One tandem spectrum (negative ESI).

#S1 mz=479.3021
MZ=68.9332|INT=0.02
MZ=68.9473|INT=0.03
MZ=68.9508|INT=0.03
MZ=71.0138|INT=0.06 (C3H3O2-)
MZ=87.0085|INT=0.02 (C3H3O3-)
MZ=89.0245|INT=0.35 (C3H5O3-)
MZ=96.9603|INT=0.03
MZ=117.0196|INT=0.02 (C4H5O4-)
MZ=460.9691|INT=0.02
MZ=479.3022|INT=1.00 (C27H43O7- (precursor))
Assignment: Tentative composition C27H43O7-. Eluted at 665 s. Collision energy 30.

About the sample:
Mass spectrometer: Thermo Scientific Q Exactive Plus
